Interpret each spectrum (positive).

add_spectrum(Id="S1", PrecursorMz=358.2430, PrecursorCharge="1+", Mz=[59.0496,86.0965,87.0441,89.0597,103.0753,129.1022,133.0859,144.1018,147.1015,177.1121,213.0434,231.0540,249.0644,341.2169], I=[0.712,0.065,0.082,0.788,1.000,0.069,0.515,0.148,0.380,0.141,0.096,0.386,0.122,0.275], ann=["C3H7O+","","C4H7O2+","C4H9O2+","C5H11O2+","","","","C7H15O3+","C8H17O4+","","","","C15H33O8+ (NH3 lost)"])
Call: [M+NH4]+ of C15H32O8, probably COCCOCCOCCOCCOCCOCCOCCO. Class: Organooxygen compounds. Elutes at 2.6 min.
Ranked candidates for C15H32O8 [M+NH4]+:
- COCCOCCOCCOCCOCCOCCOCCO: 0.77
- not listed: 0.23

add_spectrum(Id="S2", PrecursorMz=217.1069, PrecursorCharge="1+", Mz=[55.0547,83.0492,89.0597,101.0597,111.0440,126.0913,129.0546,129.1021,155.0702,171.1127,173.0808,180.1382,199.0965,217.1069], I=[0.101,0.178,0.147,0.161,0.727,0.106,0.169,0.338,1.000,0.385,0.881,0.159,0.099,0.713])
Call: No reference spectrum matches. No confident formula. Neutral losses: C6H10O5 to 55.0547. Small ions: 89.0597 C4H9O2+, 83.0492 C5H7O+, 55.0547 C4H7+. Elutes at 2.7 min.

add_spectrum(Id="S3", PrecursorMz=488.2701, PrecursorCharge="1+", Mz=[86.0964,87.0441,89.0597,102.0549,103.0389,103.0752,133.0858,147.0651,162.0913,177.1124,191.0917,235.1177,428.8533,472.2744], I=[0.129,0.200,0.512,0.512,1.000,0.115,0.311,0.166,0.414,0.075,0.081,0.126,0.175,0.215], ann=["","C4H7O2+","C4H9O2+","","C4H7O3+","C5H11O2+","","C6H11O4+","C10H12NO+","C8H17O4+","C8H15O5+","C10H19O6+","",""])
Call: Best ion formula, uncertain: C20H42NO12+. Elutes at 2.7 min.

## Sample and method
Sample origin: Homo sapiens
Acquired on: Q Exactive
Study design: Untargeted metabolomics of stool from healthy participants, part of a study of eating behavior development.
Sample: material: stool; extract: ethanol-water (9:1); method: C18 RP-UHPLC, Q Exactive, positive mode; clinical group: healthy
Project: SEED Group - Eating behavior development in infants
Tags: Metabolomics
